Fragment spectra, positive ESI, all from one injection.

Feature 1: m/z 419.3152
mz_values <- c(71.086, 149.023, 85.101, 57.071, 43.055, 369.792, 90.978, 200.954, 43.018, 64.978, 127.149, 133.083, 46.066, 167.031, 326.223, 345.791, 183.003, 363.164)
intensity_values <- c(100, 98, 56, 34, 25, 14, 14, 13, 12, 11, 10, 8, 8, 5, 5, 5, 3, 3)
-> Ion formula probably C26H43O4+. This spectrum alone may not be enough to confirm it.
Peaks:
43.018 C2H3O+
43.055 C3H7+
71.086 C5H11+
85.101 C6H13+
149.023 C8H5O3+

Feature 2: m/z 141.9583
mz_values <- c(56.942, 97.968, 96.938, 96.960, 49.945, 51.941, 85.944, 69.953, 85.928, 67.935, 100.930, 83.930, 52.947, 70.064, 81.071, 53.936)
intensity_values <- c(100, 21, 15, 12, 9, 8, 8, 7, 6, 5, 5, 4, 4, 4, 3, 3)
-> Reads as inorganic or metal-containing ion.

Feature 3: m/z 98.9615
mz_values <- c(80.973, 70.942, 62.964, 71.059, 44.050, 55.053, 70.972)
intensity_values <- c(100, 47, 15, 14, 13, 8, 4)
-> Reads as inorganic or metal-containing ion.

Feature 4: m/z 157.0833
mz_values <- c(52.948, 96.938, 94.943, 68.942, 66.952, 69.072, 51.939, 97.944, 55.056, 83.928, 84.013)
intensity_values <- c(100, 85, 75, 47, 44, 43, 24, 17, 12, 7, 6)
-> Reads as inorganic or metal-containing ion.

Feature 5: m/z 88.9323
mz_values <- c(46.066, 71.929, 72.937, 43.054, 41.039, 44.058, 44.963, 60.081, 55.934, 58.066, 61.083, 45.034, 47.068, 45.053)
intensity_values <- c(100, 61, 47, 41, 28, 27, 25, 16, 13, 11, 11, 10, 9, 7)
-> Probably not a sample metabolite as such: iron adduct ion, FeHO2+.

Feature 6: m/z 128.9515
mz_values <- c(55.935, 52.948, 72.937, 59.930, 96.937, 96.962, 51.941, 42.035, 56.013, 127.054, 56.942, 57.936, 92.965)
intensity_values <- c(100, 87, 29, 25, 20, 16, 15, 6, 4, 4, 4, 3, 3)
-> Reads as inorganic or metal-containing ion.

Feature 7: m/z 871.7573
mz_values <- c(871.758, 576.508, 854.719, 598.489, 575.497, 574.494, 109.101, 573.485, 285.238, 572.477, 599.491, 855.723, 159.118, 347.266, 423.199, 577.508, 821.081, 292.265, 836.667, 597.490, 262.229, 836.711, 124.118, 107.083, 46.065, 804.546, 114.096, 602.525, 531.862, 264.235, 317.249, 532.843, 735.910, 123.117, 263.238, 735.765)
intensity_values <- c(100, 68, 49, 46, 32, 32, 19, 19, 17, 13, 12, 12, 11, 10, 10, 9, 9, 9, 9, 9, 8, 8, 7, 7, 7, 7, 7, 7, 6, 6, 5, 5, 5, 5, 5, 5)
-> By mass alone: 123.117 C9H15+, 109.101 C8H13+, 46.065 C2H8N+.

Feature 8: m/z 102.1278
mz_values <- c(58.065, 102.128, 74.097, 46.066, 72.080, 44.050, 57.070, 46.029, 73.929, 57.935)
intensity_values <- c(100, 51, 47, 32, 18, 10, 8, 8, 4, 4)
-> Likely Triethylamine, CCN(CC)CC (C6H15N, [M+H]+). Class: Organonitrogen compounds.
Possible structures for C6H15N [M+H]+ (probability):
Triethylamine, CCN(CC)CC, p=0.80
not listed, p=0.20
Peaks:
44.050 C2H6N+
46.066 C2H8N+
57.070 C4H9+
58.065 C3H8N+
72.080 C4H10N+
74.097 C4H12N+
102.128 C6H16N+ precursor

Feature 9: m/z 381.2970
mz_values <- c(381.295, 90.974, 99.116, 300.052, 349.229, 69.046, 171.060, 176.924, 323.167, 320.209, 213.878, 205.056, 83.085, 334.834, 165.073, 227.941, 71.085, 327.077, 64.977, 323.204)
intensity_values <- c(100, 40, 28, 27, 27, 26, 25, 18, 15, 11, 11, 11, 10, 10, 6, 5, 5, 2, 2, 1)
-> By mass alone: 99.116 C7H15+, 83.085 C6H11+, 71.085 C5H11+.

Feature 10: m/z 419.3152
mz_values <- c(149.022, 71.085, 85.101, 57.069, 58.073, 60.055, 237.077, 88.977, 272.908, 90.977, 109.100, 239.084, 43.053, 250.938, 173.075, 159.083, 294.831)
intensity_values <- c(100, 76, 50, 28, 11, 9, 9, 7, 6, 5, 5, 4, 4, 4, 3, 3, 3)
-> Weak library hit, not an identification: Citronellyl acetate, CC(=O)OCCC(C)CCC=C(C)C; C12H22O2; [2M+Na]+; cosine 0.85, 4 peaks. Ranked ion formulas (unconfirmed): C26H43O4+ (50% of fragment height). The first would be C26H42O4 as [M+H]+. Under C26H43O4+: assigned ions: 149.022 C8H5O3+, 109.100 C8H13+, 85.101 C6H13+, 71.085 C5H11+, 57.069 C4H9+.

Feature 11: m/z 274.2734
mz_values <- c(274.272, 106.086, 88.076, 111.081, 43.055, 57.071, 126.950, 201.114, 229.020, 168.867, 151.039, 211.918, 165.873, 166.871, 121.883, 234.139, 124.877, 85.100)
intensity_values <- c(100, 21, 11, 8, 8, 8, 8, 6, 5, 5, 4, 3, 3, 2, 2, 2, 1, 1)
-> Likely formula C16H35NO2 ([M+H]+, ion C16H36NO2+).
Possible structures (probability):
Lauryldiethanolamine, CCCCCCCCCCCCN(CCO)CCO as [M+H]+, p=0.19
Palmitic acid, CCCCCCCCCCCCCCCC(=O)O as [M+NH4]+, p=0.09
not listed, p=0.72
Peaks:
43.055 C3H7+
88.076 C4H10NO+
106.086 C4H12NO2+
111.081 C7H11O+
274.272 C16H36NO2+ precursor

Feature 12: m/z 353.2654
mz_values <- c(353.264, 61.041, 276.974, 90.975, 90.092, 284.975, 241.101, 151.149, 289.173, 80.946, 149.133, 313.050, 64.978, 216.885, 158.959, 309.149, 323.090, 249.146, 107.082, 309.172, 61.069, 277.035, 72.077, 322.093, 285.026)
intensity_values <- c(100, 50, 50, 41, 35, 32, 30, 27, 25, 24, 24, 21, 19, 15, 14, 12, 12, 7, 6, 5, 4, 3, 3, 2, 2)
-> By mass alone: 149.133 C11H17+, 90.092 C4H12NO+.

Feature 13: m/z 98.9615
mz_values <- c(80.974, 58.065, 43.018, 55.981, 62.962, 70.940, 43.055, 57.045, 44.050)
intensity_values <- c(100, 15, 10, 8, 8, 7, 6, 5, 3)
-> Reads as inorganic or metal-containing ion.

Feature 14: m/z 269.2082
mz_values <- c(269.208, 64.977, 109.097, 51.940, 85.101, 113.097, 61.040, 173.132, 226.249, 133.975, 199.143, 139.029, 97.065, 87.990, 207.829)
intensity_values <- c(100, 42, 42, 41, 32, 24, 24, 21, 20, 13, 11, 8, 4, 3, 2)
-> By mass alone: 85.101 C6H13+.

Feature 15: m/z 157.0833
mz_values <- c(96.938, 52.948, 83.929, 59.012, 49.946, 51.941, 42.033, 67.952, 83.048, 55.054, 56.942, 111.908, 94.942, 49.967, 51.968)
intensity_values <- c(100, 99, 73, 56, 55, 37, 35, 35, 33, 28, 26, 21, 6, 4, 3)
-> Unknown.

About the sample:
Source: Homo sapiens
Acquired on: 6545 Q-TOF LC/MS
Study: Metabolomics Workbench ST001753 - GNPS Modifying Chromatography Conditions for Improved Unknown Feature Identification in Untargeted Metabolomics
